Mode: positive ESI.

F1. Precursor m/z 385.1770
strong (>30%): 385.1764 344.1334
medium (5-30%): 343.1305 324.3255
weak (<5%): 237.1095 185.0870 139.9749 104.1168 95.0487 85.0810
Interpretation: Precursor loses C3H6 to 343.1305. No confident formula. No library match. tR 5.9 min.

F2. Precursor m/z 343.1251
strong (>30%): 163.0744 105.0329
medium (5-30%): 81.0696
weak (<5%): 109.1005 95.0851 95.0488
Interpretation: Ranked ion formulas (unconfirmed): C18H19N2O5+ (score 0.08, explains 82%). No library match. tR 5.9 min.

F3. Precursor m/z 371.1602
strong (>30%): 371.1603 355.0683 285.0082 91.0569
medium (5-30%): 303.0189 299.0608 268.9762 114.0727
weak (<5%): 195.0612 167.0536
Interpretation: Likely siloxane background ion. (p = 0.95). tR 5.9 min.

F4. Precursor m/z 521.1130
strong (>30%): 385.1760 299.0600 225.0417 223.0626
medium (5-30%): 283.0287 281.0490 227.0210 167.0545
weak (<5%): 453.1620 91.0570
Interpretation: Likely siloxane background ion. (p = 0.95). tR 6.0 min.

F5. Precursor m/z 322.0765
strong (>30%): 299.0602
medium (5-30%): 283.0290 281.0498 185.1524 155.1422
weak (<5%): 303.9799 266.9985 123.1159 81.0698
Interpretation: Likely siloxane background ion. (p = 0.95). tR 6.1 min.

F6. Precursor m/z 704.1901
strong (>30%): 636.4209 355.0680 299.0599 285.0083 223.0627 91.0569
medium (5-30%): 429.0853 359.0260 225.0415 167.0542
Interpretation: Likely siloxane background ion. (p = 0.95). tR 6.4 min.

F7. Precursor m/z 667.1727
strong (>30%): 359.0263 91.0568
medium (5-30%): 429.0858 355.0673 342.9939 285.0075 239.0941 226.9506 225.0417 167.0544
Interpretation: Likely siloxane background ion. (p = 0.95). tR 7.0 min.

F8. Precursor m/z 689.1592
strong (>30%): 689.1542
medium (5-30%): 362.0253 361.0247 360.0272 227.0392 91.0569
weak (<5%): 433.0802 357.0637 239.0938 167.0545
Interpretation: No confident formula. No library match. tR 7.3 min.

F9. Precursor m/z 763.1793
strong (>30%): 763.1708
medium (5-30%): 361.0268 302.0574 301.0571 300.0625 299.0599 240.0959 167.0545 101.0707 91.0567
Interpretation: No confident formula. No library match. tR 7.3 min.

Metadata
MS platform: Q Exactive
Run details: run type: blank
Title: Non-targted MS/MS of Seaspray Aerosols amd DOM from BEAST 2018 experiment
Tags: DOM, Seaspray, Aerosol
